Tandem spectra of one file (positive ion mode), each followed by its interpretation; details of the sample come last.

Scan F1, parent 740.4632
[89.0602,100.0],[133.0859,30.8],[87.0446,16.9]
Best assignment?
Likely HO-PEG16-OH, OCCOCCOCCOCCOCCOCCOCCOCCOCCOCCOCCOCCOCCOCCOCCOCCO (C32H66O17, [M+NH4]+). Likely class: Organooxygen compounds. Retention time: 4.9 min.
Fragment ions: 87.0446: C4H7O2+; 89.0602: C4H9O2+ (piece *CCOCCO); 133.0859: C6H13O3+ (piece *CCOCCOCCO)
Structure candidates for C32H66O17 [M+NH4]+, most likely first: HO-PEG16-OH, OCCOCCOCCOCCOCCOCCOCCOCCOCCOCCOCCOCCOCCOCCOCCOCCO: 84%; none of these: 16%

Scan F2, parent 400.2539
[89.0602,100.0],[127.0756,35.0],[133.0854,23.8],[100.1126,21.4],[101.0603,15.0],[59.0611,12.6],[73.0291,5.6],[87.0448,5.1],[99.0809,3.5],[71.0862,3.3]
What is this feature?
Ion formula probably C17H38NO9+. Retention time: 4.4 min.
Fragment ions: 73.0291: C3H5O2+; 87.0448: C4H7O2+; 89.0602: C4H9O2+; 101.0603: C5H9O2+; 127.0756: C7H11O2+; 133.0854: C6H13O3+

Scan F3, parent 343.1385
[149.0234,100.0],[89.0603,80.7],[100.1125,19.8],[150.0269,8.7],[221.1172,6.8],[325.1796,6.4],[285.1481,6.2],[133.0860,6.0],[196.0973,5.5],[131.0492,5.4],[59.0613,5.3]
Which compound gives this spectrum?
Likely formula C16H22O8 ([M+H]+, ion C16H23O8+). Likely class: Benzene and substituted derivatives. Retention time: 4.7 min.
Fragment ions: 89.0603: C4H9O2+; 131.0492: C9H7O+; 133.0860: C6H13O3+; 149.0234: C8H5O3+; 221.1172: C13H17O3+
Structure candidates for C16H22O8 [M+H]+, most likely first: bis[2-(2-hydroxyethoxy)ethyl] benzene-1,4-dicarboxylate, O=C(OCCOCCO)c1ccc(C(=O)OCCOCCO)cc1: 10%; bis[2-(2-hydroxyethoxy)ethyl] benzene-1,2-dicarboxylate, O=C(OCCOCCO)c1ccccc1C(=O)OCCOCCO: 4%; none of these: 86%

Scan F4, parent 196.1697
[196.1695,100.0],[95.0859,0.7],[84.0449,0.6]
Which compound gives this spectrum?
The ion is C12H22NO+. Retention time: 4.8 min.
Fragment ions: 84.0449: C4H6NO+; 95.0859: C7H11+; 196.1695: C12H22NO+ (precursor)

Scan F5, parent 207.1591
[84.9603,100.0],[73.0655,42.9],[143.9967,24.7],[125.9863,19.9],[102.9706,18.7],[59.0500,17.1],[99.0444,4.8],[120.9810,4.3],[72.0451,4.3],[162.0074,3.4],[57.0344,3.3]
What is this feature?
Likely formula C10H22O4 ([M+H]+, ion C10H23O4+). Much of the strong signal is not assigned to this ion. Retention time: 4.4 min.

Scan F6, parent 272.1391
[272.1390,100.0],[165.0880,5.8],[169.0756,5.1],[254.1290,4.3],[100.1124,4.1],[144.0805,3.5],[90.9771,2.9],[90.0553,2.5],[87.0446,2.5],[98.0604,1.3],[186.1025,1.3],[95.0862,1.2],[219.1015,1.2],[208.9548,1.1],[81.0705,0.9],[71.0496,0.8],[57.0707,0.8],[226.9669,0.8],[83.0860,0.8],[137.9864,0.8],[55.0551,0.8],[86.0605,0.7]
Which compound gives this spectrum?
Likely formula C15H17N3O2 ([M+H]+, ion C15H18N3O2+). Retention time: 4.5 min.
Fragment ions: 55.0551: C4H7+; 57.0707: C4H9+; 71.0496: C4H7O+; 81.0705: C6H9+; 83.0860: C6H11+; 86.0605: C4H8NO+; 87.0446: C4H7O2+; 90.0553: C3H8NO2+; 95.0862: C7H11+; 98.0604: C5H8NO+; 144.0805: C10H10N+; 169.0756: C11H9N2+; 186.1025: C11H12N3+ (loss of C4H6O2); 254.1290: C15H16N3O+ (loss of H2O); 272.1390: C15H18N3O2+ (precursor)

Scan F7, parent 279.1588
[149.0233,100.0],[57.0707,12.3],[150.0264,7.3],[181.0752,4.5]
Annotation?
Likely formula C16H22O4 ([M+H]+, ion C16H23O4+). Likely class: Benzene and substituted derivatives. Retention time: 4.5 min.
Fragment ions: 57.0707: C4H9+; 149.0233: C8H5O3+
Structure candidates for C16H22O4 [M+H]+, most likely first: Dibutyl phthalate, CCCCOC(=O)c1ccccc1C(=O)OCCCC: 30%; Diisobutyl phthalate, CC(C)COC(=O)c1ccccc1C(=O)OCC(C)C: 8%; none of these: 62%

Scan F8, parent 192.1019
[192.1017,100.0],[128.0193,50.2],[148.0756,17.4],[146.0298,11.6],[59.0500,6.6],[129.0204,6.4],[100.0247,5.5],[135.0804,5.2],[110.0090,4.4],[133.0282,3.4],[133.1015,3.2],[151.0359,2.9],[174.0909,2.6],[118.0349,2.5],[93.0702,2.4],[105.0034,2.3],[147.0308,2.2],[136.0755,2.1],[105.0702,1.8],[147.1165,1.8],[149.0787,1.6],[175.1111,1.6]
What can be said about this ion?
Ion formula probably C11H14NO2+. The call may need more than this one scan. Retention time: 4.5 min.

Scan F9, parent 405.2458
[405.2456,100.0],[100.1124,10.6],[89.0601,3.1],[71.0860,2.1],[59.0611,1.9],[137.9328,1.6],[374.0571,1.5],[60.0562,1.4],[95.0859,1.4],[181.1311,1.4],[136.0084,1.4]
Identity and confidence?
The ion is C18H38NaO8+. This ion alone may not settle the call. Retention time: 5.1 min.

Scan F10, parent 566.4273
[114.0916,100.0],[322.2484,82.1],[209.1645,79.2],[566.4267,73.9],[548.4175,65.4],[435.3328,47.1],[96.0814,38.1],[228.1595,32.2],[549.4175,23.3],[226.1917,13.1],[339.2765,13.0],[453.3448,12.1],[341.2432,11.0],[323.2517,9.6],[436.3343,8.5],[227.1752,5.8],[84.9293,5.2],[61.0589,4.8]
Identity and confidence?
[M+H]+ of C30H55N5O5; best candidate, uncertain: O=C1CCCCCNC(=O)CCCCCNC(=O)CCCCCNC(=O)CCCCCNC(=O)CCCCCN1. Retention time: 4.4 min.
Fragment ions: 96.0814: C6H10N+; 114.0916: C6H12NO+; 209.1645: C12H21N2O+; 226.1917: C12H24N3O+; 227.1752: C12H23N2O2+; 228.1595: C12H22NO3+; 322.2484: C18H32N3O2+; 341.2432: C18H33N2O4+; 435.3328: C24H43N4O3+; 548.4175: C30H54N5O4+ (loss of H2O); 566.4267: C30H56N5O5+ (precursor)
Structure candidates for C30H55N5O5 [M+H]+, most likely first: O=C1CCCCCNC(=O)CCCCCNC(=O)CCCCCNC(=O)CCCCCNC(=O)CCCCCN1: 57%; none of these: 43%

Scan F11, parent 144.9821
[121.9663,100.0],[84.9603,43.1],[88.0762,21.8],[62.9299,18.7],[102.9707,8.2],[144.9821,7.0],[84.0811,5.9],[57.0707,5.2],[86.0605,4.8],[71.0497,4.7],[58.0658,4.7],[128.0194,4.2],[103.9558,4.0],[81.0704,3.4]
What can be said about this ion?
Probably not a sample metabolite as such: iron adduct ion, FeC3H7NO2+. Retention time: 4.4 min.

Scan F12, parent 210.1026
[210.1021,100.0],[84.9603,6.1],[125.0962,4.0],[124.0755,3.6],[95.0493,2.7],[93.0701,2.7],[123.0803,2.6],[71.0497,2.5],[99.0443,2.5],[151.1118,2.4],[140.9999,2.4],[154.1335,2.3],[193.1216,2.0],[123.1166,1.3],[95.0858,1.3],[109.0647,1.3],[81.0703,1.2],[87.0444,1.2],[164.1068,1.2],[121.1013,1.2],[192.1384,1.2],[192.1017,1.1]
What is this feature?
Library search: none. No confident formula. Fragments with one fitting formula: 123.1166 C9H15+, 121.1013 C9H13+, 87.0444 C4H7O2+. Retention time: 4.5 min.

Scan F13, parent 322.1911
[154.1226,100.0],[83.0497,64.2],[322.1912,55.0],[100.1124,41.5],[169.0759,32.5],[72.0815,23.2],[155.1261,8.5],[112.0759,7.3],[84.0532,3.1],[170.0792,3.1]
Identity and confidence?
Ion formula probably C20H24N3O+. Retention time: 5.2 min.
Fragment ions: 72.0815: C4H10N+; 83.0497: C5H7O+; 100.1124: C6H14N+; 112.0759: C6H10NO+; 154.1226: C9H16NO+; 169.0759: C11H9N2+; 322.1912: C20H24N3O+ (precursor)

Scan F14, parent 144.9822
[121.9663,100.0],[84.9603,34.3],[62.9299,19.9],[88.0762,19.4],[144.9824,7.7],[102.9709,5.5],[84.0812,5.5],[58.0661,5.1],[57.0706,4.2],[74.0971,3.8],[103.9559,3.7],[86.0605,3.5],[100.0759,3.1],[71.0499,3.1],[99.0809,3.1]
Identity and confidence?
Probably not a sample metabolite as such: iron adduct ion, FeC3H7NO2+. Retention time: 4.8 min.

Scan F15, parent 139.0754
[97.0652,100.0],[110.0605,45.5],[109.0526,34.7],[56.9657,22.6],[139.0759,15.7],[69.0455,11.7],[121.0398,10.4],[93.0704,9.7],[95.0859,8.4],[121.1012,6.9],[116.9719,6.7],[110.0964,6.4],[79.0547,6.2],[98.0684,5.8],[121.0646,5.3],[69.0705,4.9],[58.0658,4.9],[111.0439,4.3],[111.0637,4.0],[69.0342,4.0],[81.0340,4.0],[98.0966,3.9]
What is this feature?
Likely formula C8H10O2 ([M+H]+, ion C8H11O2+). Retention time: 4.6 min.

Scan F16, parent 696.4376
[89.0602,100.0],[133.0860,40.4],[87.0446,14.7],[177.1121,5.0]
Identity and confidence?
Likely HO-PEG15-OH, OCCOCCOCCOCCOCCOCCOCCOCCOCCOCCOCCOCCOCCOCCOCCO (C30H62O16, [M+NH4]+). Likely class: Organooxygen compounds. Retention time: 4.7 min.
Fragment ions: 87.0446: C4H7O2+; 89.0602: C4H9O2+ (piece *CCOCCO); 133.0860: C6H13O3+ (piece *CCOCCOCCO); 177.1121: C8H17O4+ (piece *CCOCCOCCOCCO)
Structure candidates for C30H62O16 [M+NH4]+, most likely first: HO-PEG15-OH, OCCOCCOCCOCCOCCOCCOCCOCCOCCOCCOCCOCCOCCOCCOCCO: 89%; none of these: 11%

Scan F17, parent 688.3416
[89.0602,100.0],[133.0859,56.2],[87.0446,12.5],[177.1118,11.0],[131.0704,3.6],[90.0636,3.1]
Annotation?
Ion formula probably C26H58NO17S+. Retention time: 4.4 min.
Fragment ions: 87.0446: C4H7O2+; 89.0602: C4H9O2+; 133.0859: C6H13O3+; 177.1118: C8H17O4+
Structure candidates for C26H54O17S [M+NH4]+, most likely first: O=S(=O)(O)OCCOCCOCCOCCOCCOCCOCCOCCOCCOCCOCCOCCOCCO: 49%; none of these: 51%

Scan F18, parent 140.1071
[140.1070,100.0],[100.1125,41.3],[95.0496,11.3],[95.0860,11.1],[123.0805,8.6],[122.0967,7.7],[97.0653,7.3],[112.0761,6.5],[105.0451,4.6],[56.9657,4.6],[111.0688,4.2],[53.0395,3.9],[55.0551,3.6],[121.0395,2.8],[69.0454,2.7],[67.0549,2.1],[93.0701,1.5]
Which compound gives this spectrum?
Likely formula C8H13NO ([M+H]+, ion C8H14NO+). Retention time: 4.8 min.
Fragment ions: 53.0395: C4H5+ (loss of C4H9NO); 55.0551: C4H7+ (loss of C4H7NO); 67.0549: C5H7+ (loss of C3H7NO); 95.0496: C6H7O+ (loss of C2H7N); 95.0860: C7H11+ (loss of CH3NO); 97.0653: C6H9O+ (loss of C2H5N); 112.0761: C6H10NO+ (loss of C2H4); 122.0967: C8H12N+ (loss of H2O); 123.0805: C8H11O+ (loss of NH3); 140.1070: C8H14NO+ (precursor)

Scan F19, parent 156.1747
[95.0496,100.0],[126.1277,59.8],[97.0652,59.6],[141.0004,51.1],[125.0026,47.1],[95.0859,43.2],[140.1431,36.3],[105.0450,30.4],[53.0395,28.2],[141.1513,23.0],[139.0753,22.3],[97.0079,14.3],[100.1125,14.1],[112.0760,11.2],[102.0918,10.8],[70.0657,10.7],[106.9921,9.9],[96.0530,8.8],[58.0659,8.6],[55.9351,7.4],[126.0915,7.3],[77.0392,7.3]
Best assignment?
Ion formula probably C10H22N+. Much of the strong signal is not assigned to this ion. Retention time: 4.6 min.

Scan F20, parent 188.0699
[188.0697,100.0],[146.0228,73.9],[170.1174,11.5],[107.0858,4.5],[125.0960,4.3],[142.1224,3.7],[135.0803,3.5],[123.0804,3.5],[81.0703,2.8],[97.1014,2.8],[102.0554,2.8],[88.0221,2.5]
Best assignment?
Likely Deethylatrazine, CC(C)Nc1nc(N)nc(Cl)n1 (C6H10ClN5, [M+H]+). Likely class: Triazines. Retention time: 4.8 min.
Structure candidates for C6H10ClN5 [M+H]+, most likely first: Deethylatrazine, CC(C)Nc1nc(N)nc(Cl)n1: 86%; none of these: 14%

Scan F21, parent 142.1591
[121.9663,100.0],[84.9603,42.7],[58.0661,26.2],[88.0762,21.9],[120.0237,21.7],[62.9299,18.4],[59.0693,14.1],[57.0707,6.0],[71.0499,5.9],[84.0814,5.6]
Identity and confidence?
The ion is C9H20N+. A better scan would help confirm this. Much of the strong signal is not assigned to this ion. Retention time: 5.0 min.

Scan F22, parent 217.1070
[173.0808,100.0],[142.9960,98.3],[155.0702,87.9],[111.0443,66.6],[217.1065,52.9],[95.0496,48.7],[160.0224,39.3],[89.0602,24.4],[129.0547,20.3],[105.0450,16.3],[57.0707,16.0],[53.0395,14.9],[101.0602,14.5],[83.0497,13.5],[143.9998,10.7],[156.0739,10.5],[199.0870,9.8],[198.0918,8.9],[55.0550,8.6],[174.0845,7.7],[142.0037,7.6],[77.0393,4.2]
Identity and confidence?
[M+H]+ of C10H16O5; a weak lead is Lactone G (AA-DEG), O=C1CCCCC(=O)OCCOCCO1 or something close to it. Retention time: 4.6 min.
Fragment ions: 53.0395: C4H5+; 55.0550: C4H7+; 57.0707: C4H9+; 77.0393: C6H5+; 83.0497: C5H7O+; 89.0602: C4H9O2+; 95.0496: C6H7O+; 101.0602: C5H9O2+; 111.0443: C6H7O2+; 129.0547: C6H9O3+ (loss of C4H8O2); 155.0702: C8H11O3+ (loss of C2H6O2); 173.0808: C8H13O4+ (loss of C2H4O); 217.1065: C10H17O5+ (precursor)
Structure candidates for C10H16O5 [M+H]+, most likely first: Lactone G (AA-DEG), O=C1CCCCC(=O)OCCOCCO1: 26%; none of these: 74%

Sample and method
Source given for the study: Water
Preparation in this study: Passive sampler HLB disks freeze-dried, spiked with isotope-labelled standards, extracted with acetone, exchanged to methanol; reversed-phase LC-HRMS, pre-defined or in-house method.
Sample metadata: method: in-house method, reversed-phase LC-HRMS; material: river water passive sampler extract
Tags: Network
